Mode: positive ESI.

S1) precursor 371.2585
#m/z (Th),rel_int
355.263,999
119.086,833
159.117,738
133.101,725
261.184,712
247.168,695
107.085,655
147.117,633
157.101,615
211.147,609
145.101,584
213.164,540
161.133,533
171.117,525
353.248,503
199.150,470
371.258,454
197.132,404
Composition C24H35O3+; not identified further. Estimated probability 1.00. tR 283 s.
Peak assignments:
- 107.085 C8H11+
- 119.086 C9H11+
- 133.101 C10H13+
- 145.101 C11H13+
- 147.117 C11H15+
- 157.101 C12H13+
- 159.117 C12H15+
- 161.133 C12H17+
- 171.117 C13H15+
- 197.132 C15H17+
- 213.164 C16H21+
- 261.184 C17H25O2+
- 353.248 C24H33O2+ loss of H2O
- 371.258 C24H35O3+ (precursor)

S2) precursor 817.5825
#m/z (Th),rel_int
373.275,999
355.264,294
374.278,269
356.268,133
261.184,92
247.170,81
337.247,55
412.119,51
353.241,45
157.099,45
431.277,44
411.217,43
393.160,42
Composition C48H81O10+; not identified further. This scan alone may not settle the call. Estimated probability 0.94. tR 285 s.
Peak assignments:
- 247.170 C16H23O2+
- 355.264 C24H35O2+
- 373.275 C24H37O3+
- 411.217 C25H31O5+
Ranked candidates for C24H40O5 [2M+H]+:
- 0.30 cholic acid, CC(CCC(=O)O)C1CCC2C3C(O)CC4CC(O)CCC4(C)C3CC(O)C12C
- 0.05 1,3,12-Trihydroxycholan-24-oic acid, CC(CCC(=O)O)C1CCC2C3CCC4CC(O)CC(O)C4(C)C3CC(O)C12C
- 0.05 6a,12a-Dihydroxylithocholic acid, CC(CCC(=O)O)C1CCC2C3CC(O)C4CC(O)CCC4(C)C3CC(O)C12C
- 0.03 Cygnocholic acid, CC(CCC(=O)O)C1CC(O)C2C3C(O)CC4CC(O)CCC4(C)C3CCC12C
- 0.03 Muricholic acid, CC(CCC(=O)O)C1CCC2C3C(O)C(O)C4CC(O)CCC4(C)C3CCC12C
- 0.54 none of these

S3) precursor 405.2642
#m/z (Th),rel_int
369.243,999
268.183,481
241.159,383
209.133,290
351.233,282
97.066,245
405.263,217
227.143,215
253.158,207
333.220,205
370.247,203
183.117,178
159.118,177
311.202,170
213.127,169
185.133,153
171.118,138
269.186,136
Tentatively 7alpha,12alpha-dihydroxy-3-oxochol-4-en-24-oate, CC(CCC(=O)O)C1CCC2C3C(O)CC4=CC(=O)CCC4(C)C3CC(O)C12C or a related isomer (C24H36O5, [M+H]+). Likely class: Steroids and steroid derivatives. Estimated probability 0.51. tR 290 s.
Peak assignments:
- 97.066 C6H9O+
- 159.118 C12H15+
- 183.117 C14H15+
- 185.133 C14H17+
- 209.133 C16H17+
- 213.127 C15H17O+
- 227.143 C16H19O+
- 241.159 C17H21O+
- 268.183 C19H24O+•
- 311.202 C21H27O2+ loss of C3H10O3
- 333.220 C24H29O+ loss of H8O4
- 351.233 C24H31O2+ loss of 3 H2O
- 369.243 C24H33O3+ loss of 2 H2O
- 405.263 C24H37O5+ (precursor)
Ranked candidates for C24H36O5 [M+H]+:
- 0.36 7alpha,12alpha-dihydroxy-3-oxochol-4-en-24-oate, CC(CCC(=O)O)C1CCC2C3C(O)CC4=CC(=O)CCC4(C)C3CC(O)C12C
- 0.12 3alpha,12alpha-Dihydroxy-6-oxo-5beta-chol-7-en-24-oic Acid, CC(CCC(=O)O)C1CCC2C3=CC(=O)C4CC(O)CCC4(C)C3CC(O)C21C
- 0.52 none of these

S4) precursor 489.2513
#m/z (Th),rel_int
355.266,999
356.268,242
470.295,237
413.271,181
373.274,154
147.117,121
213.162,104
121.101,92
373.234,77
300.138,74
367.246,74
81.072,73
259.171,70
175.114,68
C24H41O8S+; most likely C24H40O8S as [M+H]+. No structure assigned. Likely class: Steroids and steroid derivatives. Estimated probability 0.89. tR 290 s.
Peak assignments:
- 121.101 C9H13+
- 147.117 C11H15+
- 355.266 C21H39O2S+

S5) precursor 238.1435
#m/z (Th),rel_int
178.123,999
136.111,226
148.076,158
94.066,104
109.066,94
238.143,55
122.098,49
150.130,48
C13H20NO3+; most likely C13H19NO3 as [M+H]+. No structure assigned. Estimated probability 0.86. tR 301 s.
Peak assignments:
- 94.066 C6H8N+
- 148.076 C9H10NO+ loss of C4H10O2
- 178.123 C11H16NO+ loss of C2H4O2
- 238.143 C13H20NO3+ (precursor)

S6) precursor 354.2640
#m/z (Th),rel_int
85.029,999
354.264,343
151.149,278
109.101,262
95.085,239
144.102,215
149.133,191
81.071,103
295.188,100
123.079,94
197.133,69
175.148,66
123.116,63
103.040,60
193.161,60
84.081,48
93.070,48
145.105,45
C20H36NO4+; most likely C20H35NO4 as [M+H]+. No structure assigned. Estimated probability 0.80. tR 309 s.
Peak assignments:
- 81.071 C6H9+
- 84.081 C5H10N+
- 85.029 C4H5O2+
- 93.070 C7H9+
- 95.085 C7H11+
- 103.040 C4H7O3+
- 109.101 C8H13+
- 144.102 C7H14NO2+
- 149.133 C11H17+
- 151.149 C11H19+
- 175.148 C13H19+
- 354.264 C20H36NO4+ (precursor)

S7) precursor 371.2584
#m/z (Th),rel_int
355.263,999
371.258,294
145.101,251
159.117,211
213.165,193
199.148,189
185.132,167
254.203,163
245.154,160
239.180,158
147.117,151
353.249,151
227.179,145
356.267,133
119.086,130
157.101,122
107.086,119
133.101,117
Composition C24H35O3+; not identified further. Estimated probability 1.00. tR 316 s.
Peak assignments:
- 107.086 C8H11+
- 119.086 C9H11+
- 133.101 C10H13+
- 145.101 C11H13+
- 147.117 C11H15+
- 157.101 C12H13+
- 159.117 C12H15+
- 185.132 C14H17+
- 199.148 C15H19+
- 213.165 C16H21+
- 227.179 C17H23+
- 239.180 C18H23+
- 245.154 C16H21O2+
- 254.203 C19H26+•
- 353.249 C24H33O2+ loss of H2O
- 371.258 C24H35O3+ (precursor)

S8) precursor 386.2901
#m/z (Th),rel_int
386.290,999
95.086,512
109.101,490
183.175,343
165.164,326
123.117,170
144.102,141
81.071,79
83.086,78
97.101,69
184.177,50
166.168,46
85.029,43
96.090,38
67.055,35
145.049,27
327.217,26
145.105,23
C21H40NO5+; most likely C21H39NO5 as [M+H]+. No structure assigned. Estimated probability 0.85. tR 323 s.
Peak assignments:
- 67.055 C5H7+
- 81.071 C6H9+
- 83.086 C6H11+
- 85.029 C4H5O2+
- 95.086 C7H11+
- 97.101 C7H13+
- 109.101 C8H13+
- 123.117 C9H15+
- 144.102 C7H14NO2+
- 145.049 C6H9O4+
- 165.164 C12H21+
- 183.175 C12H23O+
- 327.217 C18H31O5+ loss of C3H9N
- 386.290 C21H40NO5+ (precursor)

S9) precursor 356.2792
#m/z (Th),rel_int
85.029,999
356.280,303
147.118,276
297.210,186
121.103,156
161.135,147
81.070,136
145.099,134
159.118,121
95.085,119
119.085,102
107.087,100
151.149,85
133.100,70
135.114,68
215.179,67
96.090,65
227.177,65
Composition C20H38NO4+; not identified further. This scan alone may not settle the call. Estimated probability 0.97. tR 327 s.
Peak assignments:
- 81.070 C6H9+
- 85.029 C4H5O2+
- 95.085 C7H11+
- 119.085 C9H11+
- 147.118 C11H15+
- 151.149 C11H19+
- 356.280 C20H38NO4+ (precursor)

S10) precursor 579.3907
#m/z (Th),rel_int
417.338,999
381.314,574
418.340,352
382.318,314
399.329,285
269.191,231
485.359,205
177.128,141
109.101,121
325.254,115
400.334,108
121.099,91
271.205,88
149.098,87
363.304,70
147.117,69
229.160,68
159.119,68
C33H55O8+; most likely C33H54O8 as [M+H]+. No structure assigned. tR 345 s.

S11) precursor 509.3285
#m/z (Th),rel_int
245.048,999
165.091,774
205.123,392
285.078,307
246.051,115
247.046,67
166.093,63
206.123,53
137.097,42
C29H49O5S+; most likely C29H48O5S as [M+H]+. No structure assigned. Estimated probability 0.88. tR 394 s.
Peak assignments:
- 137.097 C9H13O+
- 165.091 C10H13O2+
- 205.123 C13H17O2+
- 245.048 C10H13O5S+
- 285.078 C13H17O5S+
Ranked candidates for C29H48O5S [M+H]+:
- 0.10 Cc1c(C)c2c(c(C)c1OS(=O)(=O)O)CCC(C)(C=CCC(C)CCCC(C)CCCC(C)C)O2 (in silico)
- 0.90 none of these

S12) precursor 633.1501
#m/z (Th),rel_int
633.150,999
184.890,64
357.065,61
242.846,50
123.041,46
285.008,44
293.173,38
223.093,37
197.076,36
Reads as siloxane background ion. This scan alone may not settle the call. Estimated probability 0.93. tR 545 s.

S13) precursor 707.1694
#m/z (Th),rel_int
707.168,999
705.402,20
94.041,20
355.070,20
Reads as siloxane background ion. This scan alone may not settle the call. Estimated probability 0.93. tR 573 s.

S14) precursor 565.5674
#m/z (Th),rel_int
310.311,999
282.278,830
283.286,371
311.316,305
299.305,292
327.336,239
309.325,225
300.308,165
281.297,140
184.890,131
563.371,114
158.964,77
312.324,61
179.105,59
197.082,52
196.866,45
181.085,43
Ion formula probably C36H73N2O2+. This spectrum alone may not be enough to confirm it. Estimated probability 0.83. tR 585 s.
Peak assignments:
- 282.278 C18H36NO+
- 299.305 C18H39N2O+
- 310.311 C20H40NO+
Ranked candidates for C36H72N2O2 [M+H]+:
- 0.11 N-[2-(hexadecanoylamino)ethyl]octadecanamide, CCCCCCCCCCCCCCCCCC(=O)NCCNC(=O)CCCCCCCCCCCCCCC
- 0.05 CCCCCCCCCCCCCCCC(=O)NCCN(CC)C(=O)CCCCCCCCCCCCCCC (in silico)
- 0.84 none of these

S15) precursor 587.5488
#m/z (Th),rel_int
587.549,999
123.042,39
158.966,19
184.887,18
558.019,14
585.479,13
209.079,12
Composition C36H72N2NaO2+; not identified further. Another ion of the same compound would help confirm this. tR 587 s.

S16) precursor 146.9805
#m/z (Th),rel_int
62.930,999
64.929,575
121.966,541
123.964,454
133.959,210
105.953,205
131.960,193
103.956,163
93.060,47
Reads as inorganic or metal-containing ion. Estimated probability 0.80. tR 595 s.

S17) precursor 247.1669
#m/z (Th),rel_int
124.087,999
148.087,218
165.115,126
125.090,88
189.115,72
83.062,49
Ion formula probably C12H19N6+. Estimated probability 0.74. tR 597 s.
Peak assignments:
- 124.087 C6H10N3+
- 148.087 C8H10N3+ loss of C4H9N3
- 189.115 C10H13N4+ loss of C2H6N2

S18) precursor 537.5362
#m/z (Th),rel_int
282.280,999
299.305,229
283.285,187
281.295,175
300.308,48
C34H69N2O2+; most likely C34H68N2O2 as [M+H]+. No structure assigned. This scan alone may not settle the call. Estimated probability 0.73. tR 690 s.
Peak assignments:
- 281.295 C18H37N2+
- 282.280 C18H36NO+
Ranked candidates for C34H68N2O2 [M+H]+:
- 0.32 N-[2-(hexadecanoylamino)ethyl]hexadecanamide, CCCCCCCCCCCCCCCC(=O)NCCNC(=O)CCCCCCCCCCCCCCC
- 0.05 2-hexyl-N-[2-(2-hexyldecanoylamino)ethyl]decanamide, CCCCCCCCC(CCCCCC)C(=O)NCCNC(=O)C(CCCCCC)CCCCCCCC
- 0.63 none of these

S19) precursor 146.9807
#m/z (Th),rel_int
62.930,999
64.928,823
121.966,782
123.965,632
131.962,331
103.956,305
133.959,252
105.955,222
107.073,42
Reads as inorganic or metal-containing ion. Estimated probability 0.80. tR 695 s.

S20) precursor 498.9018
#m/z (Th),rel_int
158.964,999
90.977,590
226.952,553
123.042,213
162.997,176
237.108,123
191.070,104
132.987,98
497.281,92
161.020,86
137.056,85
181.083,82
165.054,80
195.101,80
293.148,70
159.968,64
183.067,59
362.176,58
Likely salt cluster ion: C7H7O14Na8+. Estimated probability 0.64. tR 699 s.

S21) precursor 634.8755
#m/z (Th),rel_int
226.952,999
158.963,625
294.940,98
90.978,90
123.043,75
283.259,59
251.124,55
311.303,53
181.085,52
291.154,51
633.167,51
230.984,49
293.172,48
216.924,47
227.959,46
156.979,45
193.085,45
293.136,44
Reads as inorganic or metal-containing ion. Estimated probability 0.80. tR 704 s.

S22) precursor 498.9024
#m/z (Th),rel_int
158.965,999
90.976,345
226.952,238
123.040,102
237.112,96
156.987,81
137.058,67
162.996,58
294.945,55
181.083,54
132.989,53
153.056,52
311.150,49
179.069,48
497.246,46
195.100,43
Likely salt cluster ion: C7H7O14Na8+. Estimated probability 0.64. tR 705 s.

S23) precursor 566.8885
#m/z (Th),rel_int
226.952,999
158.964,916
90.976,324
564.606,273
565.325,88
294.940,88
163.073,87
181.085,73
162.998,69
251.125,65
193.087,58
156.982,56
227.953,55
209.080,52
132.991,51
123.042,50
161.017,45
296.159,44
Reads as inorganic or metal-containing ion. Estimated probability 0.80. tR 712 s.

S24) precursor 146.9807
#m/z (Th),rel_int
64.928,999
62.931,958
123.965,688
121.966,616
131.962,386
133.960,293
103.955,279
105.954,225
Reads as inorganic or metal-containing ion. Estimated probability 0.80. tR 727 s.

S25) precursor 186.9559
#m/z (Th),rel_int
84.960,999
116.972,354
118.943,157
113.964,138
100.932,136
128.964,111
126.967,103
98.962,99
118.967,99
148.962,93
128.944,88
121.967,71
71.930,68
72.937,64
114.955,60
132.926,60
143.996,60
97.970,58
Reads as inorganic or metal-containing ion. Estimated probability 0.80. tR 740 s.

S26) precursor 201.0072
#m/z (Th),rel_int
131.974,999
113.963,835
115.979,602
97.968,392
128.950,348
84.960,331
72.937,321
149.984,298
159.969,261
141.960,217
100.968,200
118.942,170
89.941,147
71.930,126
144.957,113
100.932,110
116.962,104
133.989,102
Reads as inorganic or metal-containing ion. Estimated probability 0.80. tR 746 s.

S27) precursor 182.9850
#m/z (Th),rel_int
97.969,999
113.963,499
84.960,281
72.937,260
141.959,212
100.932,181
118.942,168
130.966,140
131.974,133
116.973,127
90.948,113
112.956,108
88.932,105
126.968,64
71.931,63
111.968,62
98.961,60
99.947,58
Reads as inorganic or metal-containing ion. Estimated probability 0.80. tR 747 s.

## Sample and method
Sample origin: Acinonyx jubatus
Instrument: maXis
Preparation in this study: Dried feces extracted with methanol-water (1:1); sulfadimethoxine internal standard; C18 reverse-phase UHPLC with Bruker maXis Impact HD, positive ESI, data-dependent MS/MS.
Sample: health: healthy; method: C18 positive ESI maXis; material: feces; time: DAY 46
Study: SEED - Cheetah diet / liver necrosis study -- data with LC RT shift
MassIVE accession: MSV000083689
